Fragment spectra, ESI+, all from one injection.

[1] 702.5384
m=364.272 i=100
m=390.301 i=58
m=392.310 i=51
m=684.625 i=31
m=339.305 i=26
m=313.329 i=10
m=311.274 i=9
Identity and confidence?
Ion formula probably C39H77NO7P+. This scan alone may not settle the call. tR 59.0 min.

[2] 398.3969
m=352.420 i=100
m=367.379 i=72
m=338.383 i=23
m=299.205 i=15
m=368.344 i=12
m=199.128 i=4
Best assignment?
Ion formula probably C25H52NO2+. tR 60.4 min.

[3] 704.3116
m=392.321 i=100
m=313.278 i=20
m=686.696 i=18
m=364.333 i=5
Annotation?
Formula candidates: C39H50N3O5S2+, score 0.09. tR 60.7 min.

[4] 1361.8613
m=996.813 i=100 C60H111NNaO8+
m=1158.859 i=63
m=997.798 i=59
m=1159.851 i=44
m=730.300 i=5
What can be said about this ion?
[M+Na]+ of C68H126N2O23; a weak lead is CCCCCCCCCCCCCC=CC(O)C(COC1OC(CO)C(OC2OC(CO)C(OC3OC(CO)C(O)C(O)C3NC(C)=O)C(OC3OC(CO)C(O)C(O)C3O)C2O)C(O)C1O)NC(=O)CCCCCCCCCCCCCCCCCCCCCCC or something close to it. This scan alone may not settle the call. tR 61.8 min.

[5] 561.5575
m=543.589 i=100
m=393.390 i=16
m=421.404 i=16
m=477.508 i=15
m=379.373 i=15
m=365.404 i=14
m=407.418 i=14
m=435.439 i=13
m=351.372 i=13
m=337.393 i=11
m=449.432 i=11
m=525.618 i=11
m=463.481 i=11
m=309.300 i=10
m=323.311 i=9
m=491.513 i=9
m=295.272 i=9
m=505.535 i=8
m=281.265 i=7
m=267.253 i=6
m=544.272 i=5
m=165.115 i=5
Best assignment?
Ion formula probably C38H73O2+. This scan alone may not settle the call. Some main peaks are unassigned, so the spectrum may be mixed. tR 64.6 min.

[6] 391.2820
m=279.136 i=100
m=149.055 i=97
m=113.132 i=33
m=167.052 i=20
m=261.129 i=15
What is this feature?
Ion formula probably C24H39O4+. Some main peaks are unassigned, so the spectrum may be mixed. tR 66.6 min.

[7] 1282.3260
m=1264.179 i=100
m=371.057 i=69
m=355.107 i=65
m=373.215 i=63
m=447.189 i=56
m=357.173 i=56
m=445.072 i=55
m=1222.249 i=49 C60H48Cl2N8O17+•
m=446.178 i=43
m=356.194 i=42
m=342.919 i=39
m=372.091 i=37
m=503.158 i=37
m=1265.149 i=33
m=504.316 i=33
m=325.096 i=33
m=341.027 i=33
m=341.967 i=32
m=358.923 i=32
m=431.232 i=31
m=758.675 i=29
m=654.704 i=25
Which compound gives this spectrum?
Ion formula probably C63H58Cl2N9O17+. tR 67.2 min.

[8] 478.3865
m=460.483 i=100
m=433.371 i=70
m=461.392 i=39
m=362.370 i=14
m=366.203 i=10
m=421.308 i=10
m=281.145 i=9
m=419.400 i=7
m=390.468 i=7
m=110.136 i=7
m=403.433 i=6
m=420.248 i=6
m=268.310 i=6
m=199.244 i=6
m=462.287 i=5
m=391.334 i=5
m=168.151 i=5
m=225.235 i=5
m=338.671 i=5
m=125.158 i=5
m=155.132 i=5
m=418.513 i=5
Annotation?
Ion formula probably C29H52NO4+. tR 68.7 min.

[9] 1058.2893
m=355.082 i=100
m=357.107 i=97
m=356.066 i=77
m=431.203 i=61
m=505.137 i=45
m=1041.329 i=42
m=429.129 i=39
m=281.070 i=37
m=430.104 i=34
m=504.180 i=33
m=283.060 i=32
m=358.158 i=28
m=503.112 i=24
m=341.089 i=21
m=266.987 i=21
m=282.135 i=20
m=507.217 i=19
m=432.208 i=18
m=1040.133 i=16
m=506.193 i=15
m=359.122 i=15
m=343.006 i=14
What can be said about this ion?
Likely siloxane background ion. This scan alone may not settle the call. tR 69.3 min.

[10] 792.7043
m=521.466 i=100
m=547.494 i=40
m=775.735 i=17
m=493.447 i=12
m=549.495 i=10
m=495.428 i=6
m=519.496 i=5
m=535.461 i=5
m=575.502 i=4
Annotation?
Composition C49H94NO6+; not identified further. tR 69.7 min.

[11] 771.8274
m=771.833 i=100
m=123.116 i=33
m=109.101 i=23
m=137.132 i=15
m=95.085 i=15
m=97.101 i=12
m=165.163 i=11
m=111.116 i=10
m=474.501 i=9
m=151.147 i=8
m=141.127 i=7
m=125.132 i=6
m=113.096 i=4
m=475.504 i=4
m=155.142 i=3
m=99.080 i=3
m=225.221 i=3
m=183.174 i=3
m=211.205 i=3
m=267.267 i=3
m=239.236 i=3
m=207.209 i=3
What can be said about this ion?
Small ions: 165.163 C12H21+, 155.142 C10H19O+, 151.147 C11H19+, 141.127 C9H17O+, 137.132 C10H17+, 125.132 C9H17+, 123.116 C9H15+, 113.096 C7H13O+, 111.116 C8H15+, 109.101 C8H13+, 99.080 C6H11O+, 97.101 C7H13+, 95.085 C7H11+. tR 74.3 min.

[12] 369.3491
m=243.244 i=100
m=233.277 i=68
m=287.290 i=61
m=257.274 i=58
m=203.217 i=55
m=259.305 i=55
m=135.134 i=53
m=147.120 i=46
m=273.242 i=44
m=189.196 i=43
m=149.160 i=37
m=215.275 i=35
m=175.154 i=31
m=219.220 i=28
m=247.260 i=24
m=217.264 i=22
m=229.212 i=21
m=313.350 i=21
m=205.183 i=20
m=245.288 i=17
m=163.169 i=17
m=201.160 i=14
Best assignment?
Composition C27H45+; not identified further. This scan alone may not settle the call. Some main peaks are unassigned, so the spectrum may be mixed. tR 75.6 min.

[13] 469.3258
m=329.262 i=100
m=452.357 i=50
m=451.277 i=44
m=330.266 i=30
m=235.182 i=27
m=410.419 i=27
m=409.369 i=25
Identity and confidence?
Ion formula probably C28H46NaO4+. This scan alone may not settle the call. tR 80.3 min.

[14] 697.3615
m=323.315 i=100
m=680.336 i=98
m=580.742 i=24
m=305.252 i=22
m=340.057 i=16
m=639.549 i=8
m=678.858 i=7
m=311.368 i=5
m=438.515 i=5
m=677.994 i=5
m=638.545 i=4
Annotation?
Formula candidates: C33H53N4O12+, score 0.28. Precursor loses NH3 to 680.336. tR 82.2 min.

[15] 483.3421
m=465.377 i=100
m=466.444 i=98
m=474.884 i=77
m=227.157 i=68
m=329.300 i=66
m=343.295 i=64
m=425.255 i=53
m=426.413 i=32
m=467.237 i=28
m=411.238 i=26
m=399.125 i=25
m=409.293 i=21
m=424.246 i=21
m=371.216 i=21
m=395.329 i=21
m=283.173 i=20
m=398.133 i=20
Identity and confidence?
Ion formula probably C29H48NaO4+. This scan alone may not settle the call. tR 85.0 min.

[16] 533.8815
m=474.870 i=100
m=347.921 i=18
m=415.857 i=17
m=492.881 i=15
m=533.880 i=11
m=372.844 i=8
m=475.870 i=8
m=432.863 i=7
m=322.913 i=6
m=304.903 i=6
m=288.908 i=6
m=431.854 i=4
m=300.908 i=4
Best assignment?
Likely inorganic or metal-containing ion. tR 89.6 min.

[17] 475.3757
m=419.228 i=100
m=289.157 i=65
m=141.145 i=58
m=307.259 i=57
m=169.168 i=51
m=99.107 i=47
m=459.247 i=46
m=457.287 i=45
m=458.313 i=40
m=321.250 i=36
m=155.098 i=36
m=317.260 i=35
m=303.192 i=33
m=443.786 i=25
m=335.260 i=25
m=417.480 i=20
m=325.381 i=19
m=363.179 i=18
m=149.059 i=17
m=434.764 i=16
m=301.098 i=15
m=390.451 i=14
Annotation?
Ion formula probably C30H51O4+. This scan alone may not settle the call. Some main peaks are unassigned, so the spectrum may be mixed. tR 89.7 min.

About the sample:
Organism: Homo sapiens
MS platform: LTQ Orbitrap Velos
Preparation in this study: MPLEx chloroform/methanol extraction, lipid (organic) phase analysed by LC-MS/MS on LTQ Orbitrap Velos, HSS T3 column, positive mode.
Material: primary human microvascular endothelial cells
Time: 12 h
Extract: MPLEx chloroform phase (lipids)
Treatment: icMERS-CoV infection
Method: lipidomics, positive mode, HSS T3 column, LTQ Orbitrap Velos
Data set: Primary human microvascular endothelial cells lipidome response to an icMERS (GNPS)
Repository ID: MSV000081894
